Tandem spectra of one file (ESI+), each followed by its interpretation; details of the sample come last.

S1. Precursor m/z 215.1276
67.0551 (10, C5H7+ loss of C6H12O4), 81.0706 (9, C6H9+ loss of C5H10O4), 91.0549 (17, C7H7+ loss of C4H12O4), 93.0705 (8, C7H9+ loss of C4H10O4), 95.0862 (14, C7H11+ loss of C4H8O4), 97.0654 (13, C6H9O+ loss of C5H10O3), 105.0703 (8, C8H9+ loss of C3H10O4), 107.0861 (16, C8H11+ loss of C3H8O4), 109.0653 (9, C7H9O+ loss of C4H10O3), 109.1017 (38, C8H13+ loss of C3H6O4), 123.0809 (29, C8H11O+ loss of C3H8O3), 133.1015 (100, C10H13+ loss of CH6O4), 137.0964 (10, C9H13O+ loss of C2H6O3), 139.0756 (10, C8H11O2+ loss of C3H8O2), 151.1121 (65, C10H15O+ loss of CH2O2 + H2O), 161.0964 (23, C11H13O+ loss of 3 H2O), 170.1178 (14), 179.1072 (16, C11H15O2+ loss of 2 H2O), 180.0686 (12), 197.0450 (18), 197.1175 (15, C11H17O3+ loss of H2O), 215.1281 (74, C11H19O4+ (precursor))
A weak lead: FA 11:2;O2, C11H18O4, [M+H]+. It comes off at 10.3 min.

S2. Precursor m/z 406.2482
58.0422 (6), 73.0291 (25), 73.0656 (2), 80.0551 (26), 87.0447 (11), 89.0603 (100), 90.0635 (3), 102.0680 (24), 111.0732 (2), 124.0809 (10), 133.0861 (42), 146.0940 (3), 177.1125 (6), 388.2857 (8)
Low-mass fragments fit 89.0603 C4H9O2+, 87.0447 C4H7O2+, 73.0291 C3H5O2+. Commonly read as 89.0603 (polyethylene glycol unit), though other structures fit. No confident formula. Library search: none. It comes off at 10.4 min.

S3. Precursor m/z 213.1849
81.0706 (9, C6H9+ loss of C7H16O2), 83.0862 (5, C6H11+ loss of C7H14O2), 93.0705 (11, C7H9+ loss of C6H16O2), 95.0862 (18, C7H11+ loss of C6H14O2), 97.1018 (5, C7H13+ loss of C6H12O2), 99.0810 (24, C6H11O+ loss of C7H14O), 107.0860 (35, C8H11+ loss of C5H14O2), 109.0653 (34, C7H9O+ loss of C6H16O), 111.0809 (13, C7H11O+ loss of C6H14O), 121.1016 (32), 125.0965 (6, C8H13O+ loss of C5H12O), 135.0807 (6), 135.1171 (13, C10H15+ loss of C3H10O2), 137.1328 (6, C10H17+ loss of C3H8O2), 149.0965 (7), 149.1328 (6, C11H17+ loss of C2H8O2), 153.0913 (14), 177.0920 (12), 177.1641 (100, C13H21+ loss of 2 H2O), 195.1022 (7), 195.1748 (13, C13H23O+ loss of H2O), 213.1852 (10, C13H25O2+ (precursor))
Ion C13H25O2+, likely [M+H]+ of C13H24O2; structure open. This scan alone may not settle the call. It comes off at 10.4 min.

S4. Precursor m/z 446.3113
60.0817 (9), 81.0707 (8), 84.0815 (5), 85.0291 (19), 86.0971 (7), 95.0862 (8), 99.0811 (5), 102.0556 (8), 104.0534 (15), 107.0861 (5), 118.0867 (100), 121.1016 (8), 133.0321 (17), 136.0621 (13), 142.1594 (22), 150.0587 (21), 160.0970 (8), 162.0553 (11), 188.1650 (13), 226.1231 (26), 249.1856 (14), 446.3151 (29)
Low-mass fragments fit 142.1594 C9H20N+, 121.1016 C9H13+, 118.0867 C5H12NO2+, 102.0556 C4H8NO2+, 95.0862 C7H11+, 86.0971 C5H12N+, 85.0291 C4H5O2+, 84.0815 C5H10N+, 81.0707 C6H9+, 60.0817 C3H10N+. Commonly read as 85.0291 (the acylcarnitine marker), though other structures fit. No confident formula. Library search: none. It comes off at 10.4 min.

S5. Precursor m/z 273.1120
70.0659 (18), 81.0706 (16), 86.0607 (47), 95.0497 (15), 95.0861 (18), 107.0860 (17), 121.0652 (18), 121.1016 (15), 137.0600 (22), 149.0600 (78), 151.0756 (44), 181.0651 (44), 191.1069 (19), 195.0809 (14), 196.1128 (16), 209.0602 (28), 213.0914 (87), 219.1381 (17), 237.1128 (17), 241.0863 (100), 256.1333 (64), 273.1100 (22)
Mass differences fit CH4O to 241.0863, C2H4O2 to 213.0914. Low-mass fragments fit 121.1016 C9H13+, 107.0860 C8H11+, 95.0861 C7H11+, 95.0497 C6H7O+, 86.0607 C4H8NO+, 81.0706 C6H9+, 70.0659 C4H8N+. Commonly read as 70.0659 (proline immonium), though other structures fit. No confident formula. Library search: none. It comes off at 10.4 min.

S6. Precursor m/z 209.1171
69.0706 (8, C5H9+ loss of C7H8O3), 71.0498 (14, C4H7O+ loss of C8H10O2), 79.0548 (12, C6H7+ loss of C6H10O3), 91.0547 (7, C7H7+ loss of C5H10O3), 93.0703 (16, C7H9+ loss of C5H8O3), 105.0703 (14, C8H9+ loss of C4H8O3), 107.0495 (7, C7H7O+ loss of C5H10O2), 107.0858 (30, C8H11+ loss of C4H6O3), 119.0857 (5, C9H11+ loss of C3H6O3), 121.0650 (29, C8H9O+ loss of C4H8O2), 121.1013 (20, C9H13+ loss of C3H4O3), 131.0856 (100, C10H11+ loss of C2H6O3), 135.1169 (4, C10H15+ loss of C2H2O3), 145.1012 (36, C11H13+ loss of CH2O2 + H2O), 149.0597 (4, C9H9O2+ loss of C3H8O), 149.0960 (69, C10H13O+ loss of C2H4O2), 153.0546 (10, C8H9O3+ loss of C4H8), 163.1116 (25, C11H15O+ loss of CH2O2), 167.0703 (11, C9H11O3+ loss of C3H6), 167.1066 (6, C10H15O2+ loss of C2H2O), 191.1066 (28, C12H15O2+ loss of H2O), 209.1171 (31, C12H17O3+ (precursor))
Tentatively 12-hydroxyjasmonic acid, O=C(O)CC1CCC(=O)C1CC=CCCO or a related isomer (C12H18O4, [M+H-H2O]+). It comes off at 10.5 min.
Possible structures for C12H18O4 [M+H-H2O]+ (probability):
12-hydroxyjasmonic acid, O=C(O)CC1CCC(=O)C1CC=CCCO 0.23
4'-hydroxyjasmonic acid, CC(O)C=CCC1C(=O)CCC1CC(=O)O 0.06
not listed 0.71

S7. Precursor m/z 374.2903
70.0660 (8, C4H8N+), 81.0707 (3), 84.0452 (4), 85.0291 (11, C4H5O2+), 86.0971 (12, C5H12N+), 88.0763 (100, C4H10NO+), 102.0555 (5, C4H8NO2+), 116.0711 (7, C5H10NO2+), 128.1436 (8, C8H18N+), 130.0503 (4, C5H8NO3+), 135.1171 (4, C10H15+), 137.0600 (9, C8H9O2+), 142.1593 (55, C9H20N+), 161.0601 (6, C10H9O2+), 181.0499 (4), 182.0534 (6), 188.1649 (53, C10H22NO2+ loss of C10H18O3), 203.0707 (9), 231.1590 (5, C12H23O4+ loss of C8H17NO), 253.0864 (5), 285.1127 (20), 327.1234 (12)
Ion formula probably C20H40NO5+. It comes off at 10.5 min.

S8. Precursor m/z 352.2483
70.0660 (12, C4H8N+), 95.0861 (5, C7H11+), 109.1018 (5, C8H13+), 116.0711 (25, C5H10NO2+), 120.0816 (4, C8H10N+), 124.0761 (6, C7H10NO+), 191.0705 (10, C11H11O3+ loss of C9H23NO), 209.0814 (13, C11H13O4+ loss of C9H21N), 219.0661 (7), 242.1995 (5), 252.1832 (8), 269.1907 (24, C19H25O+ loss of CH9NO3), 270.1941 (48), 287.2014 (12, C19H27O2+ loss of CH7NO2), 288.2047 (24), 298.1887 (4), 298.2188 (12, C20H28NO+ loss of 3 H2O), 316.2283 (100, C20H30NO2+ loss of 2 H2O), 333.2067 (4), 334.2097 (6), 334.2398 (78, C20H32NO3+ loss of H2O), 352.2497 (54, C20H34NO4+ (precursor))
Ion C20H34NO4+, likely [M+H]+ of C20H33NO4; structure open. It comes off at 10.5 min.

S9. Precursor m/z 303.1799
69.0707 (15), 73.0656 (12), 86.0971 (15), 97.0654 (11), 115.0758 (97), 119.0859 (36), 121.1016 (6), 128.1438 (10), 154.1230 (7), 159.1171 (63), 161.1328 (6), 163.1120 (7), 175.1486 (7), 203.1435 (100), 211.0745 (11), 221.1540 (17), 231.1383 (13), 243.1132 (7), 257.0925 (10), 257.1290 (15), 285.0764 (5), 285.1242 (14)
Low-mass fragments fit 161.1328 C12H17+, 159.1171 C12H15+, 128.1438 C8H18N+, 121.1016 C9H13+, 119.0859 C9H11+, 97.0654 C6H9O+, 86.0971 C5H12N+, 73.0656 C4H9O+, 69.0707 C5H9+. No confident formula. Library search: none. It comes off at 10.5 min.

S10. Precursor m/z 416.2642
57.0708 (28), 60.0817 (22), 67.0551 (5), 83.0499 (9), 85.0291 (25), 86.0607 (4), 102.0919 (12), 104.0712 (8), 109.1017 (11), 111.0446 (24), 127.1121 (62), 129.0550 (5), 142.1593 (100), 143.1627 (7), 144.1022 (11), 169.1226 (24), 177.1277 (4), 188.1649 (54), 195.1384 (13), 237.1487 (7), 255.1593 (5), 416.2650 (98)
Tentative formulas, best first: C21H38NO7+ (score 0.71, explains 97%). If C21H38NO7+: peaks explained: 255.1593 C14H23O4+, 237.1487 C14H21O3+, 195.1384 C12H19O2+, 188.1649 C10H22NO2+, 169.1226 C10H17O2+, 129.0550 C6H9O3+, 127.1121 C8H15O+, 111.0446 C6H7O2+, 109.1017 C8H13+, 85.0291 C4H5O2+, 83.0499 C5H7O+, 67.0551 C5H7+, 57.0708 C4H9+. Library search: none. It comes off at 10.5 min.

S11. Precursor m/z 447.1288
117.0703 (19, C9H9+), 118.0867 (9), 123.0446 (11, C7H7O2+), 142.1594 (100), 143.1629 (17), 145.0652 (44, C10H9O+), 155.0709 (9, C8H11O3+), 173.0602 (22, C11H9O2+), 188.1651 (57), 189.0552 (14, C11H9O3+), 189.1685 (14), 217.0501 (65, C12H9O4+), 219.0809 (8, C16H11O+), 231.0657 (35, C13H11O4+), 237.0915 (15, C16H13O2+), 249.0763 (21, C13H13O5+ loss of C9H10O5), 265.0865 (26, C17H13O3+ loss of C5H10O7), 275.0558 (85, C14H11O6+ loss of C8H12O4), 297.1128 (18, C18H17O4+ loss of C4H6O6), 325.1082 (22, C19H17O5+ loss of C3H6O5), 351.0871 (17, C20H15O6+ loss of C2H8O4), 369.0981 (8, C20H17O7+ loss of C2H6O3)
Ion C22H23O10+, likely [M+H]+ of C22H22O10; structure open. It comes off at 10.6 min.
Possible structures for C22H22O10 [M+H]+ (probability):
COc1cc(C2c3c(cc(OC)c(O)c3OC)C=C(C(=O)O)C2C(=O)O)cc(OC)c1O 0.11
COc1cc(C=C2C(=O)OC(c3cc(OC)c(O)c(OC)c3)C2C(=O)O)cc(OC)c1O 0.09
COC1=CC(=CC(C(=O)O)C(=Cc2cc(OC)c(O)c(OC)c2)C(=O)O)C=C(OC)C1=O 0.05
not listed 0.75

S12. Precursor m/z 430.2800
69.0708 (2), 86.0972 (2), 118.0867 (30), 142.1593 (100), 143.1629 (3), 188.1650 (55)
Low-mass fragments fit 142.1593 C9H20N+, 118.0867 C5H12NO2+. Tentative formulas, best first: C22H40NO7+ (score 0.73, explains 89%). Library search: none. It comes off at 10.6 min.

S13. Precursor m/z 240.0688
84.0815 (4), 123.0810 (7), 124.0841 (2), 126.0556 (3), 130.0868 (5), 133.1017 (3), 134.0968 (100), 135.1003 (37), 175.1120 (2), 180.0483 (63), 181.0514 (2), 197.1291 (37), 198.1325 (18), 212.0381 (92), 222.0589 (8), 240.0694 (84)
Mass differences fit C2H4 to 212.0381, C2H4O2 to 180.0483. Tentative formulas, best first: C11H14NO3S+ (score 0.73, explains 66%). Top candidate: [M+H]+ of C11H13NO3S. If C11H14NO3S+: main product ions: 222.0589 C11H12NO2S+, 212.0381 C9H10NO3S+, 180.0483 C9H10NOS+, 134.0968 C9H12N+, 123.0810 C8H11O+, 84.0815 C5H10N+. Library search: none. It comes off at 10.6 min.

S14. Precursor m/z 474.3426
60.0818 (21, C3H10N+), 70.0660 (5, C4H8N+), 71.0864 (5, C5H11+), 81.0706 (8, C6H9+), 85.0291 (100, C4H5O2+), 85.1020 (6, C6H13+), 86.0971 (5, C5H12N+), 95.0862 (8, C7H11+), 99.0811 (9, C6H11O+), 107.0860 (5, C8H11+), 113.0966 (13, C7H13O+), 121.1017 (6, C9H13+), 133.1017 (6, C10H13+), 135.1173 (7, C10H15+), 142.1595 (5, C9H20N+), 144.1022 (9, C7H14NO2+), 145.0499 (29, C6H9O4+), 186.0919 (5, C12H12NO+), 217.1955 (6, C16H25+), 224.0382 (23), 225.0414 (16), 474.3445 (85, C25H48NO7+ (precursor))
A weak lead: CAR 18:1;O3, C25H47NO7, [M+H]+. It comes off at 10.7 min.

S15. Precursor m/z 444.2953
60.0817 (22, C3H10N+), 81.0706 (7, C6H9+), 85.0291 (100, C4H5O2+), 95.0862 (10, C7H11+), 107.0860 (5, C8H11+), 109.1017 (5, C8H13+), 121.1016 (8, C9H13+), 131.0859 (5, C10H11+), 144.1022 (9, C7H14NO2+), 145.0499 (20, C6H9O4+), 145.1015 (5, C11H13+), 187.1486 (14, C14H19+), 201.1644 (7, C15H21+), 205.1594 (4, C14H21O+), 211.1487 (6, C16H19+), 223.1696 (7, C14H23O2+), 229.1590 (6, C16H21O+), 247.1698 (15), 338.1035 (4), 349.2016 (5, C20H29O5+ loss of C3H13NO2), 354.0982 (4), 444.2970 (74, C23H42NO7+ (precursor))
Ion C23H42NO7+, likely [M+H]+ of C23H41NO7; structure open. It comes off at 10.7 min.

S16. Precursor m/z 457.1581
70.0660 (3, C4H8N+), 84.0814 (3, C5H10N+), 86.0971 (5, C5H12N+), 116.0711 (5, C5H10NO2+), 117.0578 (2), 118.0658 (2, C8H8N+), 148.0219 (7, C2H7NNaO5+), 155.1183 (2, C8H15N2O+), 177.0552 (3, C10H9O3+), 180.1019 (2, C10H14NO2+), 195.0121 (2, C3H8NaO8+), 195.0658 (1), 211.1084 (2, C10H15N2O3+), 224.0380 (36, C4H11NNaO8+), 225.0412 (15), 312.0695 (3, C11H15NNaO8+ loss of C10H11N), 339.1318 (2, C17H20N2NaO4+ loss of C4H6O4), 342.0802 (7), 365.1120 (3, C18H18N2NaO5+ loss of C3H8O3), 383.1215 (3, C18H20N2NaO6+ loss of C3H6O2), 438.3076 (2), 457.1595 (100, C21H26N2NaO8+ (precursor))
Ion C21H26N2NaO8+, likely [M+Na]+ of C21H26N2O8; structure open. Likely class: Benzene and substituted derivatives. Another ion of the same compound would help confirm this. It comes off at 10.7 min.

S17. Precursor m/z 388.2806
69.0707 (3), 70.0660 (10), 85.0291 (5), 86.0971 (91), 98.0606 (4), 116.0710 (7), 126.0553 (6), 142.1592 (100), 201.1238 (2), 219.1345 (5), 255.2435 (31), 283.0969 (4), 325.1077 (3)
Low-mass fragments fit 142.1592 C9H20N+, 116.0710 C5H10NO2+, 86.0971 C5H12N+, 85.0291 C4H5O2+, 70.0660 C4H8N+. Commonly read as 86.0971 (leucine or isoleucine immonium), though other structures fit. Tentative formulas, best first: C19H38N3O5+ (score 0.37, explains 84%). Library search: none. It comes off at 10.8 min.

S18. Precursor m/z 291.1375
70.0660 (9, C4H8N+), 81.0706 (8, C6H9+), 88.0223 (8, C3H6NS+), 95.0862 (6, C7H11+ loss of C5H12N2O4S), 98.0607 (6, C5H8NO+ loss of C7H15NO3S), 109.0653 (7, C7H9O+ loss of C5H14N2O3S), 114.0376 (100, C5H8NS+ loss of C7H15NO4), 116.0710 (32, C5H10NO2+ loss of C7H13NO2S), 120.0813 (8, C8H10N+ loss of C4H13NO4S), 130.0655 (23, C9H8N+ loss of C3H15NO4S), 132.0481 (36, C5H10NOS+ loss of C7H13NO3), 146.0626 (5), 159.0920 (20, C10H11N2+ loss of C2H12O4S), 184.0763 (7), 185.0715 (9), 188.0712 (16), 201.1029 (8, C12H13N2O+ loss of H10O3S), 227.0821 (27), 227.1203 (9), 245.0927 (22), 273.1273 (13, C12H21N2O3S+ loss of H2O), 273.1856 (5)
Ion formula probably C12H23N2O4S+. It comes off at 10.8 min.

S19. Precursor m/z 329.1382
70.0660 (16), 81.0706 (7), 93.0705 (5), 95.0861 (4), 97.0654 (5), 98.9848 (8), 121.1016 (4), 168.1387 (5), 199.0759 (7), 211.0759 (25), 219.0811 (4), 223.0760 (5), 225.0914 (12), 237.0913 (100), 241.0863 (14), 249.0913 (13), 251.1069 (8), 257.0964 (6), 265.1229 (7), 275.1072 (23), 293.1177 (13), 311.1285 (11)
Mass differences fit H2O to 311.1285, 2 H2O to 293.1177, 3 H2O to 275.1072. Low-mass fragments fit 81.0706 C6H9+, 70.0660 C4H8N+. Commonly read as 70.0660 (proline immonium), though other structures fit. Tentative formulas, best first: C11H25N2O7S+ (score 0.11, explains 96%). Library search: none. It comes off at 10.9 min.

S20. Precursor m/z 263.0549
67.0551 (5, C5H7+ loss of C8H4O6), 81.0706 (10), 95.0862 (6), 101.0603 (5), 107.0860 (6), 113.0238 (6, C5H5O3+ loss of C8H6O3), 121.1016 (6), 123.0809 (16), 123.1173 (5), 135.0808 (7), 137.0460 (5), 149.0965 (4), 151.1122 (6), 161.0601 (5, C10H9O2+ loss of C3H2O4), 165.0914 (10), 175.1123 (5), 199.1125 (8), 203.1073 (7), 217.1233 (10), 227.1074 (11), 245.0448 (100, C13H9O5+ loss of H2O), 245.1171 (16)
Ion formula probably C13H11O6+. It comes off at 10.9 min.

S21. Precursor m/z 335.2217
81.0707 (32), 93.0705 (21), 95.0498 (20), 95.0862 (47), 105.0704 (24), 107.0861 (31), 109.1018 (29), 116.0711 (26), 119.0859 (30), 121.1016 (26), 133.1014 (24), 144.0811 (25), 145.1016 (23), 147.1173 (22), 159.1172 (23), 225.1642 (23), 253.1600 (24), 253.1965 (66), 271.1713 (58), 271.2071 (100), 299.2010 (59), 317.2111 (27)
Mass differences fit H2O to 317.2111, 2 H2O to 299.2010, CH2O2 + H2O to 271.2071. Low-mass fragments fit 159.1172 C12H15+, 147.1173 C11H15+, 145.1016 C11H13+, 144.0811 C10H10N+, 133.1014 C10H13+, 121.1016 C9H13+, 119.0859 C9H11+, 116.0711 C5H10NO2+, 109.1018 C8H13+, 107.0861 C8H11+, 105.0704 C8H9+, 95.0862 C7H11+, 95.0498 C6H7O+, 93.0705 C7H9+, 81.0707 C6H9+. No confident formula. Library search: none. It comes off at 10.9 min.

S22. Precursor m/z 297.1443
70.0660 (10, C4H8N+), 81.0707 (6, C6H9+), 84.0815 (15, C5H10N+), 85.0655 (5, C5H9O+), 95.0862 (8, C7H11+), 105.0340 (6, C7H5O+ loss of C7H16N2O4), 107.0860 (5, C8H11+ loss of C6H10N2O5), 109.0652 (6, C7H9O+ loss of C7H12N2O4), 111.0445 (6, C6H7O2+ loss of C8H14N2O3), 121.1016 (5, C9H13+ loss of C5H8N2O5), 123.0808 (6, C8H11O+ loss of C6H10N2O4), 130.0866 (12, C6H12NO2+ loss of C8H9NO3), 150.0916 (19, C9H12NO+ loss of C5H9NO4), 192.1024 (100, C11H14NO2+ loss of C3H7NO3), 195.1140 (13, C10H15N2O2+ loss of C4H6O3), 215.1075 (5), 233.1164 (5), 237.1244 (18, C12H17N2O3+ loss of C2H4O2), 255.1345 (57, C12H19N2O4+ loss of C2H2O), 261.1472 (5), 265.0868 (6), 297.1458 (8, C14H21N2O5+ (precursor))
Ion C14H21N2O5+, likely [M+H]+ of C14H20N2O5; structure open. Likely class: Carboxylic acids and derivatives. It comes off at 10.9 min.

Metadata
Sample origin: Mus musculus
Mass spectrometer: Q-Exactive
Study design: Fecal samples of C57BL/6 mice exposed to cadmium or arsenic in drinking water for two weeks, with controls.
Sample metadata: medium: drinking water; strain: C57BL/6; method: nanoLC Q-Exactive positive DDA; material: feces; time: 2 weeks exposure
Dataset: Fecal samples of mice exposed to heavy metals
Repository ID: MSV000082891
